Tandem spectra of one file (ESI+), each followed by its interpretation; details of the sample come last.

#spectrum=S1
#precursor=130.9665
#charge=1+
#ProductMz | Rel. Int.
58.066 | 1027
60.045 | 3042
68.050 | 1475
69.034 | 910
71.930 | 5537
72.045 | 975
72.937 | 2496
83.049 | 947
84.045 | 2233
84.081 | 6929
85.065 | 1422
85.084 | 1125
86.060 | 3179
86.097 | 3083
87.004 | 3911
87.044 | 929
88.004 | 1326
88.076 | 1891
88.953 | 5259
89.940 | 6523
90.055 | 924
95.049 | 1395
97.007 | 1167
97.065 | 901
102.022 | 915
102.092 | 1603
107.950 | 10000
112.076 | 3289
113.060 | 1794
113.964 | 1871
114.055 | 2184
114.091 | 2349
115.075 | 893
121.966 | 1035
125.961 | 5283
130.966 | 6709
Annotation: Probably not a sample metabolite as such: iron adduct ion, FeC2H5NO2+. Elutes at 8.6 min.

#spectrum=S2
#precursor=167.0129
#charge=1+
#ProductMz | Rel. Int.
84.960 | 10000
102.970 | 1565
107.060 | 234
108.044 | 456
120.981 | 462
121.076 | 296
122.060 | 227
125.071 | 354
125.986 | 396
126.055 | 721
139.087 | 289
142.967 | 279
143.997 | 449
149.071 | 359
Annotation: Probably not a sample metabolite as such: calcium adduct ion, CaC5H7N2O2+. Elutes at 8.6 min.

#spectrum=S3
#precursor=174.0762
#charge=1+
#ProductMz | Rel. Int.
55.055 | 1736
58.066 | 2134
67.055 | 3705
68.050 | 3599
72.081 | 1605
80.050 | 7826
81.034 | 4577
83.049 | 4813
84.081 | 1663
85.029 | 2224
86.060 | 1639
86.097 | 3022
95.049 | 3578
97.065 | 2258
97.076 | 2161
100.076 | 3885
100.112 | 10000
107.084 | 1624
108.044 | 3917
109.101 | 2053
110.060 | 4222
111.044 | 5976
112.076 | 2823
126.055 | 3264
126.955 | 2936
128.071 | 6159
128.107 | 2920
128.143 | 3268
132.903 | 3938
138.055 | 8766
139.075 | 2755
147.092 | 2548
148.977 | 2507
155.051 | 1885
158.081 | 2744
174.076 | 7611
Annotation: The ion is C7H12NO4+. Elutes at 8.6 min.
Annotated peaks: 174.076 C7H12NO4+ (precursor); 138.055 C7H8NO2+ loss of 2 H2O; 128.071 C6H10NO2+ loss of CH2O2; 126.055 C6H8NO2+ loss of CH4O2; 112.076 C6H10NO+ loss of CH2O3; 111.044 C6H7O2+ loss of CH5NO2; 110.060 C6H8NO+ loss of CH2O2 + H2O; 108.044 C6H6NO+ loss of CH6O3; 100.076 C5H10NO+ loss of C2H2O3; 97.065 C6H9O+ loss of CH3NO3; 95.049 C6H7O+ loss of CH5NO3; 86.097 C5H12N+ loss of C2O4; 86.060 C4H8NO+ loss of C3H4O3; 85.029 C4H5O2+ loss of C3H7NO2; 84.081 C5H10N+ loss of C2H2O4; 83.049 C5H7O+ loss of C2H5NO3; 81.034 C5H5O+ loss of C2H7NO3; 80.050 C5H6N+ loss of C2H6O4; 72.081 C4H10N+ loss of C3H2O4; 68.050 C4H6N+ loss of C3H6O4; 67.055 C5H7+ loss of C2H5NO4; 58.066 C3H8N+ loss of C4H4O4; 55.055 C4H7+ loss of C3H5NO4

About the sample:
Species: Homo sapiens
MS platform: Q Exactive
Run details: material: human milk
